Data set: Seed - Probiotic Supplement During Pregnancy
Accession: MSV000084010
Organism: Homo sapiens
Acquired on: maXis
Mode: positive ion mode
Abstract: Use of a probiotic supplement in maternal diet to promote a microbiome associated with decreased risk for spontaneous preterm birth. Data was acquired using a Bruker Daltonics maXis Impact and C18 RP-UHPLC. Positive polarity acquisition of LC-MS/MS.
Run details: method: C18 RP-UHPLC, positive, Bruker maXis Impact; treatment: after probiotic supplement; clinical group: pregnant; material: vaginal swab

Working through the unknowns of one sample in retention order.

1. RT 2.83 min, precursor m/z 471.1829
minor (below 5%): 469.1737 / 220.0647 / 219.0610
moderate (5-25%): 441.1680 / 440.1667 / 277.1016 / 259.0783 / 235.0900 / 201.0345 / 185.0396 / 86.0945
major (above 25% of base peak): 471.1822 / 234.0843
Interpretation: Neutral losses: CH2O to 441.1680. Fragments with one fitting formula: 86.0945 C5H12N+.

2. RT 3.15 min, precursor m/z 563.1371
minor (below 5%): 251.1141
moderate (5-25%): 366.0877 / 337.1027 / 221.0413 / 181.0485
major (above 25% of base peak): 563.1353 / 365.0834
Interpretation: Tentatively COc1cc(C(=O)OCC2OC(Oc3c(OC)cc(C(=O)O)cc3OC)C(O)C(O)C2O)cc(OC)c1O or a related isomer (C24H28O14, [M+Na]+). Likely class: Tannins.
Peak formulas, by exact mass: 181.0485 C9H9O4+; 563.1353 precursor
Candidates for C24H28O14 [M+Na]+, with the chance of each: COc1cc(C(=O)OCC2OC(Oc3c(OC)cc(C(=O)O)cc3OC)C(O)C(O)C2O)cc(OC)c1O, p=0.34; COc1cc(C(=O)OCC2OC(OC(=O)c3cc(OC)c(O)c(OC)c3)C(O)C(O)C2O)cc(OC)c1O, p=0.14; none of these, p=0.52

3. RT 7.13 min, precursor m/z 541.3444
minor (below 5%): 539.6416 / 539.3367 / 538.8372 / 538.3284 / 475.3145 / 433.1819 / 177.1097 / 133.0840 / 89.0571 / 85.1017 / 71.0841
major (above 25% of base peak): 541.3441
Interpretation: Fragments with one fitting formula: 89.0571 C4H9O2+, 85.1017 C6H13+, 71.0841 C5H11+.

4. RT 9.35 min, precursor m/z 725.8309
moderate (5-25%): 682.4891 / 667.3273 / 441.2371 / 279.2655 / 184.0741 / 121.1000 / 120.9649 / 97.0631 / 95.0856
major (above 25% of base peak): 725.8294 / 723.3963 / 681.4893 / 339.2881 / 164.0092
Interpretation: Fragments with one fitting formula: 95.0856 C7H11+.

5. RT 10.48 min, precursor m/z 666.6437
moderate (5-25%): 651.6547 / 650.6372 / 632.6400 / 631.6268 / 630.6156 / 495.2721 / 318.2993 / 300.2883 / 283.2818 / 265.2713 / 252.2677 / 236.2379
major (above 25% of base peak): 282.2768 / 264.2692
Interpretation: The ion is C42H84NO4+.
